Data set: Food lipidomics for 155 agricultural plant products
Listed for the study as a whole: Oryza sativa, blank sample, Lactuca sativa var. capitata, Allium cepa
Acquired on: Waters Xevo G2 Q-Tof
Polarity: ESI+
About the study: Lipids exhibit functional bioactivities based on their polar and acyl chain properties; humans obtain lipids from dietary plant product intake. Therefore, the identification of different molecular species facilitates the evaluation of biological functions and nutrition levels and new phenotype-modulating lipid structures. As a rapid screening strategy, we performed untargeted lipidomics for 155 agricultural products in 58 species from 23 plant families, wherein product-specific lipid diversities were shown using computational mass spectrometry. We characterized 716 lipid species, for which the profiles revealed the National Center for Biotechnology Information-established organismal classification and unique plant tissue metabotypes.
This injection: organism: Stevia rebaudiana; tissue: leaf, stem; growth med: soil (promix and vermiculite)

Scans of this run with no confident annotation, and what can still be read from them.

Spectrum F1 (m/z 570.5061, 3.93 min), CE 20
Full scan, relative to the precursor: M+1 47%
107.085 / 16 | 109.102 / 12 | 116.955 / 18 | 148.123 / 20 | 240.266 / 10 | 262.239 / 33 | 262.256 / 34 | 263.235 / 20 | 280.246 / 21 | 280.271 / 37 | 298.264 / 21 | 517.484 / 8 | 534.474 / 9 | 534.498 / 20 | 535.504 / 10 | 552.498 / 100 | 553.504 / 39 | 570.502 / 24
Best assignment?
Ion formula probably C34H68NO5+. The call may need more than this one scan.
Annotated peaks: 552.498 C34H66NO4+ (H2O lost) | 517.484 C31H65O5+ (C3H3N lost) | 263.235 C18H31O+ | 262.256 C18H32N+ | 262.239 C14H32NO3+ | 240.266 C16H34N+ | 109.102 C8H13+ | 107.085 C8H11+

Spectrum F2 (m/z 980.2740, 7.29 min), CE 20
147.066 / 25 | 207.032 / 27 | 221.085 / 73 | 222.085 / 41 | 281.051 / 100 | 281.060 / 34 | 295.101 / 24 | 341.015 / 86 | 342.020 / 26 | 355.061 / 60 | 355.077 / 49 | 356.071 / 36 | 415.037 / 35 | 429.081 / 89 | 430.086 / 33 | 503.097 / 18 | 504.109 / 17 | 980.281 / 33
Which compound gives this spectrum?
Likely siloxane background ion.

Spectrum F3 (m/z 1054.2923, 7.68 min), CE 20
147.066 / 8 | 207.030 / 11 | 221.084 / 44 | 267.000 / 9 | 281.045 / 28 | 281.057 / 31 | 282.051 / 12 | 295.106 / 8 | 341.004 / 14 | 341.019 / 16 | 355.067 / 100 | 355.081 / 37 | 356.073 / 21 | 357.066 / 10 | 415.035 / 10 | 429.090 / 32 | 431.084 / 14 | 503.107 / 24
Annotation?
Likely siloxane background ion.

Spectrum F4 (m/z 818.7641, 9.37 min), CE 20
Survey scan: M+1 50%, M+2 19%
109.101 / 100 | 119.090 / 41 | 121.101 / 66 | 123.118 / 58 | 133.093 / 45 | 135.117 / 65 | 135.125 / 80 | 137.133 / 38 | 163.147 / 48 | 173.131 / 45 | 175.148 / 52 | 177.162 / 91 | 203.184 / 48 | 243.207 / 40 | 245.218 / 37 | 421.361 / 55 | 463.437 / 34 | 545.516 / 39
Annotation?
Fragments with one fitting formula: 137.133 C10H17+, 123.118 C9H15+.
